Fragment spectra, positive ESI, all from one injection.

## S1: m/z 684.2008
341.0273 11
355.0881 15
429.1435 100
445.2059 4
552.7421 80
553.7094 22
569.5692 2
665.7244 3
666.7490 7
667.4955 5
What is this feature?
Likely siloxane background ion. This scan alone may not settle the call. Observed at 5106 s.

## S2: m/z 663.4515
439.2025 11 C26H32O4P+
495.2645 100 C30H40O4P+
551.3273 76 C34H48O4P+
607.3896 24 C38H56O4P+ (C4H8 lost)
663.4536 3 precursor
Best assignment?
Likely Tris(2,4-di-tert-butylphenyl)phosphate, CC(C)(C)c1ccc(OP(=O)(Oc2ccc(C(C)(C)C)cc2C(C)(C)C)Oc2ccc(C(C)(C)C)cc2C(C)(C)C)c(C(C)(C)C)c1 or a close isomer (C42H63O4P, [M+H]+). Likely class: Organic phosphoric acids and derivatives. Observed at 5092 s.
Structure candidates for C42H63O4P [M+H]+, most likely first: Tris(2,4-di-tert-butylphenyl)phosphate, CC(C)(C)c1ccc(OP(=O)(Oc2ccc(C(C)(C)C)cc2C(C)(C)C)Oc2ccc(C(C)(C)C)cc2C(C)(C)C)c(C(C)(C)C)c1 (0.49) | tris(3,5-ditert-butylphenyl) phosphate, CC(C)(C)c1cc(OP(=O)(Oc2cc(C(C)(C)C)cc(C(C)(C)C)c2)Oc2cc(C(C)(C)C)cc(C(C)(C)C)c2)cc(C(C)(C)C)c1 (0.04) | not listed (0.47)

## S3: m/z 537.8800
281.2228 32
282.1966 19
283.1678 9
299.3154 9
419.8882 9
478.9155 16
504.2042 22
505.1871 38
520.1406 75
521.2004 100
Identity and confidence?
Likely inorganic or metal-containing ion. This scan alone may not settle the call. Observed at 5085 s.

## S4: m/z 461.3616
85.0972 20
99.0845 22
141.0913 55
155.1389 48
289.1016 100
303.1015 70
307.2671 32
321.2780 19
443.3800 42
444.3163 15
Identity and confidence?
Ion formula probably C29H49O4+. This scan alone may not settle the call. Some main peaks are unassigned, so the spectrum may be mixed. Observed at 5080 s.

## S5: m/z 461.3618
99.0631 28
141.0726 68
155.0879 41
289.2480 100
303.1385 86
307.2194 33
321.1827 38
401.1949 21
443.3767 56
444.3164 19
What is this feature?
Ion formula C29H49O4+; adduct and structure open. This scan alone may not settle the call. Some main peaks are unassigned, so the spectrum may be mixed. Observed at 5146 s.

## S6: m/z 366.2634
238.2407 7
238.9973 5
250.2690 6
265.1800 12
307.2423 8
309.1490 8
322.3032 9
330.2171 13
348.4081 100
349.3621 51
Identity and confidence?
Ion formula probably C21H36NO4+. This scan alone may not settle the call. Some main peaks are unassigned, so the spectrum may be mixed. Observed at 5148 s.

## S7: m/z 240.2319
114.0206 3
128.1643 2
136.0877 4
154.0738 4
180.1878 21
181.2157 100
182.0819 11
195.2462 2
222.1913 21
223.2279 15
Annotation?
Ion formula probably C15H30NO+. Some main peaks are unassigned, so the spectrum may be mixed. Observed at 5143 s.

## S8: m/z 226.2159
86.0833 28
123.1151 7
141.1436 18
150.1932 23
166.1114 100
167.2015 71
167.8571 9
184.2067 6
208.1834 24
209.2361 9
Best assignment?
Ion formula probably C14H28NO+. This scan alone may not settle the call. Some main peaks are unassigned, so the spectrum may be mixed. Observed at 5090 s.

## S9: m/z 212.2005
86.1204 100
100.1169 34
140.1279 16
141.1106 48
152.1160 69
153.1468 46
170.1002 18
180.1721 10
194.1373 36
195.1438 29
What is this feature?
Ion formula probably C13H26NO+. Some main peaks are unassigned, so the spectrum may be mixed. Observed at 5140 s.

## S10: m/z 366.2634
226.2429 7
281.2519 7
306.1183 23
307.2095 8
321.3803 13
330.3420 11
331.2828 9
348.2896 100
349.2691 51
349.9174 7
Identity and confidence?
Ion formula probably C21H36NO4+. This scan alone may not settle the call. Some main peaks are unassigned, so the spectrum may be mixed. Observed at 5082 s.

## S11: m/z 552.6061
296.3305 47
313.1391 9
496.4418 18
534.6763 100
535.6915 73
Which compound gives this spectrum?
Ion formula probably C37H78NO+. Observed at 5113 s.

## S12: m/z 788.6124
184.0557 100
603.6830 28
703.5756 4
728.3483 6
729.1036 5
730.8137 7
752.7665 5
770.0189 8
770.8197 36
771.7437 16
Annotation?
Ion formula probably C44H87NO8P+. This scan alone may not settle the call. Observed at 5099 s.

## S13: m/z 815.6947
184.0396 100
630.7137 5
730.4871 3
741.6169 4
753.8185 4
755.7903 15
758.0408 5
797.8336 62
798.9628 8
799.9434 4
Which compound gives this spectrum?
Ion formula probably C47H96N2O6P+. This scan alone may not settle the call. Observed at 5096 s.

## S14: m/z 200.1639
98.0963 15 C6H12N+
99.0803 3
116.1067 81 C6H14NO+ (C5H8O lost)
139.1226 25
140.1066 10 C8H14NO+ (C3H8O lost)
140.1260 10
158.1171 100 C8H16NO2+ (C3H6 lost)
158.1515 2
200.1640 39 precursor
Annotation?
C11H22NO2+; most likely C11H21NO2 as [M+H]+. No structure assigned. Observed at 5102 s.

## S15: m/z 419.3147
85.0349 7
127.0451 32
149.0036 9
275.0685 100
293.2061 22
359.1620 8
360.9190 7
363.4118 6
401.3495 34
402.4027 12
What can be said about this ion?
Ion formula probably C26H43O4+. This scan alone may not settle the call. Some main peaks are unassigned, so the spectrum may be mixed. Observed at 5083 s.

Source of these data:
Species: Homo sapiens
Mass spectrometer: LTQ Orbitrap Velos
Preparation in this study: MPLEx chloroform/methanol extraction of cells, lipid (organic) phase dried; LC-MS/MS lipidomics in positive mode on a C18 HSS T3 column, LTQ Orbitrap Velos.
Material: primary lung fibroblasts
Treatment: icMERS-CoV infection
Time: 12 h
Method: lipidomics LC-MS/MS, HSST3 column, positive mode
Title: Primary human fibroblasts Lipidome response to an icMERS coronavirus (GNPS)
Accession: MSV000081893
